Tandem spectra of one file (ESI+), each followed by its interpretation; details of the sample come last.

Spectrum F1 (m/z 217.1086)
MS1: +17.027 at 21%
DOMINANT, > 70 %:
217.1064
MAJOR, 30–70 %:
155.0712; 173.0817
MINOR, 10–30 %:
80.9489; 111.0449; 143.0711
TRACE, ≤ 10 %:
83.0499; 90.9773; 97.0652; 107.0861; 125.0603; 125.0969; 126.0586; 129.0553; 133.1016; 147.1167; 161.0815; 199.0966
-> Small ions: 155.0712 C8H11O3+, 125.0969 C8H13O+, 111.0449 C6H7O2+, 107.0861 C8H11+, 83.0499 C5H7O+. No formula scored well. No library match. RT 4.3 min. Collision energy 25.

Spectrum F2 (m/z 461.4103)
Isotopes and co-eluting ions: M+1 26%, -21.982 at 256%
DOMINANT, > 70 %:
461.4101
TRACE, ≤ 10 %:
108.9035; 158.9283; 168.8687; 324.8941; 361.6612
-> Composition C27H54N2NaO2+; not identified further. Another ion of the same compound would help confirm this. RT 4.3 min. Collision energy 25.

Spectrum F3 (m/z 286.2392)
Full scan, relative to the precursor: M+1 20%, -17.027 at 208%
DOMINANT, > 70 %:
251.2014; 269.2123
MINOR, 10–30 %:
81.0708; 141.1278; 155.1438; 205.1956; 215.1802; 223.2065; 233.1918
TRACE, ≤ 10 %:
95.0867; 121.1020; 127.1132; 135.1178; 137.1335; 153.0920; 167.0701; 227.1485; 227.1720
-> Likely formula C16H28O3 ([M+NH4]+, ion C16H32NO3+). RT 4.3 min. Collision energy 25.
Annotated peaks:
  81.0708 = C6H9+
  95.0867 = C7H11+ (C9H21NO3 lost)
  121.1020 = C9H13+ (C7H19NO3 lost)
  127.1132 = C8H15O+ (C8H17NO2 lost)
  135.1178 = C10H15+ (C6H17NO3 lost)
  137.1335 = C10H17+ (C6H15NO3 lost)
  141.1278 = C9H17O+ (C7H15NO2 lost)
  153.0920 = C9H13O2+ (C7H19NO lost)
  155.1438 = C10H19O+ (C6H13NO2 lost)
  223.2065 = C15H27O+ (CH5NO2 lost)
  233.1918 = C16H25O+ (2 H2O + NH3 lost)
  269.2123 = C16H29O3+ (NH3 lost)

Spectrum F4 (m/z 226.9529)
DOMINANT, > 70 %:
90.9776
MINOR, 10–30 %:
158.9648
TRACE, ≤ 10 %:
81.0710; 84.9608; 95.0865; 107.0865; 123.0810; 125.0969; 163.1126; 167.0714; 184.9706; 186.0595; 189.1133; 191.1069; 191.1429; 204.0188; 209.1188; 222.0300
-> Probably not a sample metabolite as such: salt cluster ion, C3HO4F3Na3+. The spectrum may be mixed. RT 4.3 min. Collision energy 25.

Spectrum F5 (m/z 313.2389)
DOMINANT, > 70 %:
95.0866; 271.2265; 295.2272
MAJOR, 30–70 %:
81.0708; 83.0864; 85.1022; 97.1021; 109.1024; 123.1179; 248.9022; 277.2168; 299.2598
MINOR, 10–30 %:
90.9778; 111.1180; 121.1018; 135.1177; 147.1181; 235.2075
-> Best ion formula, uncertain: C18H33O4+. The spectrum may be mixed. RT 4.3 min. Collision energy 25.
Annotated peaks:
  81.0708 = C6H9+
  83.0864 = C6H11+
  85.1022 = C6H13+
  95.0866 = C7H11+
  97.1021 = C7H13+
  109.1024 = C8H13+
  111.1180 = C8H15+
  121.1018 = C9H13+ (C9H20O4 lost)
  123.1179 = C9H15+ (C9H18O4 lost)
  135.1177 = C10H15+ (C8H18O4 lost)
  147.1181 = C11H15+ (C7H18O4 lost)
  235.2075 = C16H27O+ (C2H6O3 lost)

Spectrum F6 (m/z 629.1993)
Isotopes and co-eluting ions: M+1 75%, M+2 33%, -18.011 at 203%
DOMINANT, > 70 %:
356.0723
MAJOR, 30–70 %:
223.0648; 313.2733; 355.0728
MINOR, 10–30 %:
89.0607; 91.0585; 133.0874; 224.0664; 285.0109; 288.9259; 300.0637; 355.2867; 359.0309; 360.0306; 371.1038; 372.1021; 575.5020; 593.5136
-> Small ions: 133.0874 C6H13O3+, 89.0607 C4H9O2+. No formula scored well. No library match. RT 4.3 min. Collision energy 25.

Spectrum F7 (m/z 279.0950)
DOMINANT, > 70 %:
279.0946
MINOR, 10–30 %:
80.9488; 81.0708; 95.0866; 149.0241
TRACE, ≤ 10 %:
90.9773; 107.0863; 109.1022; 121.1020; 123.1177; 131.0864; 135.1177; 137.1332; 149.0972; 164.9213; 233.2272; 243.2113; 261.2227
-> Best ion formula, uncertain: C18H16OP+. A better scan would help confirm this. The spectrum may be mixed. RT 4.3 min. Collision energy 25.

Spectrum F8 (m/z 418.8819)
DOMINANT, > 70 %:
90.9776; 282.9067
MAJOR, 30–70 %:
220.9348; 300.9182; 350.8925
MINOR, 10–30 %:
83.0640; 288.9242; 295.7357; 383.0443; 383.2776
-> Reads as inorganic or metal-containing ion. RT 4.3 min. Collision energy 25.

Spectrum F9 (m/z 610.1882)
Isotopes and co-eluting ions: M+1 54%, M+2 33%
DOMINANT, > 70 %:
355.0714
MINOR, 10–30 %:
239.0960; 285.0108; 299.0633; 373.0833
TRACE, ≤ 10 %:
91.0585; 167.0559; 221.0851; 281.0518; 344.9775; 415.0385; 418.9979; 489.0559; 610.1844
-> Reads as siloxane background ion. RT 4.4 min. Collision energy 25.

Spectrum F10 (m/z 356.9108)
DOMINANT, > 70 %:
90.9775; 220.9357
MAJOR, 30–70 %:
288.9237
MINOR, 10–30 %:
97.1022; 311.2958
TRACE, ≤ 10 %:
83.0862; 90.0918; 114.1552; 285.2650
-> Small ions: 97.1022 C7H13+, 90.0918 C4H12NO+, 83.0862 C6H11+. No formula scored well. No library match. RT 4.4 min. Collision energy 25.

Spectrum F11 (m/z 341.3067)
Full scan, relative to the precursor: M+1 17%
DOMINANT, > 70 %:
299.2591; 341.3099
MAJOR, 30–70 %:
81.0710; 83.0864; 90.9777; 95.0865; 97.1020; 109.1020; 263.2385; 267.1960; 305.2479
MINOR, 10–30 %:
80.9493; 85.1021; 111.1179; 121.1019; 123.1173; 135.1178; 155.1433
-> Small ions: 135.1178 C10H15+, 123.1173 C9H15+, 121.1019 C9H13+, 111.1179 C8H15+, 109.1020 C8H13+, 97.1020 C7H13+, 95.0865 C7H11+, 85.1021 C6H13+, 83.0864 C6H11+, 81.0710 C6H9+. No formula scored well. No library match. RT 4.4 min. Collision energy 25.

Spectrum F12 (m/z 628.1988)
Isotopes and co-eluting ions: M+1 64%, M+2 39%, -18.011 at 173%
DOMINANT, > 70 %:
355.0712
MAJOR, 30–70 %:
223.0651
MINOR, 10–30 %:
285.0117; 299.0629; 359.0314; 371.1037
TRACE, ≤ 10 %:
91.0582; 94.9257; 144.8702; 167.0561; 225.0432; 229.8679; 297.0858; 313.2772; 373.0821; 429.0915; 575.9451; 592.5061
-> Reads as siloxane background ion. RT 4.4 min. Collision energy 25.

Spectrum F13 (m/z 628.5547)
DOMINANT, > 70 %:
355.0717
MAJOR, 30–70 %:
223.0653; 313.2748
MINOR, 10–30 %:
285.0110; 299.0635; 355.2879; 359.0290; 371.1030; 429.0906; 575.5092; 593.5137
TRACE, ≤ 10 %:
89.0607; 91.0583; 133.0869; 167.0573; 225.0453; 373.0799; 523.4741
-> Reads as siloxane background ion. The spectrum may be mixed. RT 4.5 min. Collision energy 25.

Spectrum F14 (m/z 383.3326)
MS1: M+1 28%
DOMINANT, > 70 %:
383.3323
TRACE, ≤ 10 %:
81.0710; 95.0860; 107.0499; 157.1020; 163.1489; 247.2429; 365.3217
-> Tentatively 3,5-cholestadien-7-one, CC(C)CCCC(C)C1CCC2C3C(=O)C=C4C=CCCC4(C)C3CCC12C (C27H42O, [M+H]+). Likely class: Steroids and steroid derivatives. RT 4.5 min. Collision energy 25.
Structure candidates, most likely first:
  3,5-cholestadien-7-one, CC(C)CCCC(C)C1CCC2C3C(=O)C=C4C=CCCC4(C)C3CCC12C as [M+H]+ (0.51)
  CC(C)CCCC(C)C1CCC2C3=CC=C4CC(=O)CCC4(C)C3CCC21C as [M+H]+ (0.13)
  7-Oxocholesterol, CC(C)CCCC(C)C1CCC2C3C(=O)C=C4CC(O)CCC4(C)C3CCC12C as [M+H-H2O]+ (0.04)
  CC(C)CCCC(C)C1CCC2C3C(C=O)=C4C=CCCC4(C)C3CCC12C as [M+H]+ (0.04)
  other (0.28)
Annotated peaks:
  81.0710 = C6H9+
  95.0860 = C7H11+
  107.0499 = C7H7O+
  157.1020 = C12H13+
  163.1489 = C12H19+
  383.3323 = C27H43O+ (precursor)

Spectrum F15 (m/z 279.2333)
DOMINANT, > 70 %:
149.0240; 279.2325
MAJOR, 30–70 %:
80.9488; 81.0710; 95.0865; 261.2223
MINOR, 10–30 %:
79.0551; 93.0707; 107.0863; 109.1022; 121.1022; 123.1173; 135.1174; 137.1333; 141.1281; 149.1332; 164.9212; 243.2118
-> Composition C18H31O2+; not identified further. Likely class: Fatty Acyls. The spectrum may be mixed. RT 4.5 min. Collision energy 25.
Annotated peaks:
  79.0551 = C6H7+
  81.0710 = C6H9+ (C12H22O2 lost)
  93.0707 = C7H9+ (C11H22O2 lost)
  95.0865 = C7H11+ (C11H20O2 lost)
  107.0863 = C8H11+ (C10H20O2 lost)
  109.1022 = C8H13+ (C10H18O2 lost)
  121.1022 = C9H13+ (C9H18O2 lost)
  123.1173 = C9H15+ (C9H16O2 lost)
  135.1174 = C10H15+ (C8H16O2 lost)
  137.1333 = C10H17+ (C8H14O2 lost)
  141.1281 = C9H17O+ (C9H14O lost)
  149.1332 = C11H17+ (C7H14O2 lost)
  243.2118 = C18H27+ (2 H2O lost)
  279.2325 = C18H31O2+ (precursor)

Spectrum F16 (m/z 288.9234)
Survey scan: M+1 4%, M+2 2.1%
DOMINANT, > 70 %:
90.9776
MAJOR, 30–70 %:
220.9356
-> Reads as inorganic or metal-containing ion. RT 4.5 min. Collision energy 25.

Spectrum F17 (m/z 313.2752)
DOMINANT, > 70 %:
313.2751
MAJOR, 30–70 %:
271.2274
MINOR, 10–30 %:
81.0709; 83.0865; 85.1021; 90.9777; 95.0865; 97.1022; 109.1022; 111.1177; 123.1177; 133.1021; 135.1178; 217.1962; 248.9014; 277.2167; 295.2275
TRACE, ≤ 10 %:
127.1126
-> Composition C19H37O3+; not identified further. May be an in-source fragment. The spectrum may be mixed. RT 4.5 min. Collision energy 25.
Annotated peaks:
  81.0709 = C6H9+
  83.0865 = C6H11+
  85.1021 = C6H13+
  95.0865 = C7H11+
  97.1022 = C7H13+
  109.1022 = C8H13+
  111.1177 = C8H15+
  123.1177 = C9H15+ (C10H22O3 lost)
  127.1126 = C8H15O+ (C11H22O2 lost)
  133.1021 = C10H13+ (C9H24O3 lost)
  135.1178 = C10H15+ (C9H22O3 lost)
  217.1962 = C16H25+ (C3H12O3 lost)
  313.2751 = C19H37O3+ (precursor)

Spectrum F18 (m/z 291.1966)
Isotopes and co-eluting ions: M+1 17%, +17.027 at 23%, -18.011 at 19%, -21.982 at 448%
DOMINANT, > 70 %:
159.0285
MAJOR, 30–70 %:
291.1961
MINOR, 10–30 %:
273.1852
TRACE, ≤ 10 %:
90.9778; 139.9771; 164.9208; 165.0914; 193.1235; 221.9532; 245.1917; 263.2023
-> Best ion formula, uncertain: C18H27O3+. The call may need more than this one scan. Some main peaks are unassigned, so the spectrum may be mixed. RT 4.5 min. Collision energy 25.

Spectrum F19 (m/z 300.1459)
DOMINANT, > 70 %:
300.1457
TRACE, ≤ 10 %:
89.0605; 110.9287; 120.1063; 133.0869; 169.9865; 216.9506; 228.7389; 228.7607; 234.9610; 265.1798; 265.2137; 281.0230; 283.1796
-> Best ion formula, uncertain: C14H22NO6+. The call may need more than this one scan. The spectrum may be mixed. RT 4.6 min. Collision energy 25.

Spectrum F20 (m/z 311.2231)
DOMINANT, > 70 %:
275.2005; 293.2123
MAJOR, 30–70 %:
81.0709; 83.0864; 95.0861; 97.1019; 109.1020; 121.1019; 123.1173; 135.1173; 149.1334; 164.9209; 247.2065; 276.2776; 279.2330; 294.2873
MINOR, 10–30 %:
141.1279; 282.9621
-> Composition C18H31O4+; not identified further. The spectrum may be mixed. RT 4.6 min. Collision energy 25.
Annotated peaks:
  81.0709 = C6H9+
  83.0864 = C6H11+
  95.0861 = C7H11+
  97.1019 = C7H13+
  109.1020 = C8H13+
  121.1019 = C9H13+ (C9H18O4 lost)
  123.1173 = C9H15+ (C9H16O4 lost)
  135.1173 = C10H15+ (C8H16O4 lost)
  141.1279 = C9H17O+ (C9H14O3 lost)
  149.1334 = C11H17+ (C7H14O4 lost)
  293.2123 = C18H29O3+ (H2O lost)

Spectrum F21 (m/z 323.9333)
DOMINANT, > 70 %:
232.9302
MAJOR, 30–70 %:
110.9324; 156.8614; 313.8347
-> Reads as inorganic or metal-containing ion. RT 4.6 min. Collision energy 25.

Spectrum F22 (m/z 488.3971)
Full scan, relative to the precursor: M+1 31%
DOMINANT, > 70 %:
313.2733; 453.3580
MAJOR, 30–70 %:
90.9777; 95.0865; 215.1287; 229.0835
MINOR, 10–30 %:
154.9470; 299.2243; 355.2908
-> Composition C27H54NO6+; not identified further. A better scan would help confirm this. RT 4.6 min. Collision energy 25.

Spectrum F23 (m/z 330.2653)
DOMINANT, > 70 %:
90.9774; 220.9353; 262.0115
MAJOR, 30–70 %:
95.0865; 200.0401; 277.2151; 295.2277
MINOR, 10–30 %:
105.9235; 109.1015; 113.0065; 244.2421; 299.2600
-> Composition C18H36NO4+; not identified further. A better scan would help confirm this. The spectrum may be mixed. RT 4.6 min. Collision energy 25.

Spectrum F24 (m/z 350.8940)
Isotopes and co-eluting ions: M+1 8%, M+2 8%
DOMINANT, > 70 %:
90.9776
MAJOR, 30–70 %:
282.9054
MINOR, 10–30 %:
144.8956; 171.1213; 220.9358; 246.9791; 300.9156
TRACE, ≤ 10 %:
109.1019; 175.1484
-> Reads as inorganic or metal-containing ion. RT 4.6 min. Collision energy 25.

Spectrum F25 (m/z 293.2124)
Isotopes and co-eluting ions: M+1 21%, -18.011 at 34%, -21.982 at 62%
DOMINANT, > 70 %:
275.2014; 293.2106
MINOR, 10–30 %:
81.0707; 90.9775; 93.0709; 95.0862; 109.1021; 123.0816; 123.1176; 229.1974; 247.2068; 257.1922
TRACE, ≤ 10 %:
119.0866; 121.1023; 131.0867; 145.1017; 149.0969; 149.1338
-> Losses from the precursor: 2 H2O to 257.1922, CH2O2 to 247.2068, CH2O2 + H2O to 229.1974. Small ions: 149.1338 C11H17+, 145.1017 C11H13+, 131.0867 C10H11+, 123.1176 C9H15+, 123.0816 C8H11O+, 121.1023 C9H13+, 119.0866 C9H11+, 109.1021 C8H13+, 95.0862 C7H11+, 93.0709 C7H9+, 81.0707 C6H9+. No formula scored well. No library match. RT 4.6 min. Collision energy 25.

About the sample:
Organism or sample type: Mus musculus
MS platform: Thermo Q Exactive Plus Orbitrap
Method: positive mode, reversed phase C18
Material: liver
Time: 16 weeks
Genotype: LBP overexpression knock-in (LBP KI/KI)
Treatment: high-fat diet
Sample: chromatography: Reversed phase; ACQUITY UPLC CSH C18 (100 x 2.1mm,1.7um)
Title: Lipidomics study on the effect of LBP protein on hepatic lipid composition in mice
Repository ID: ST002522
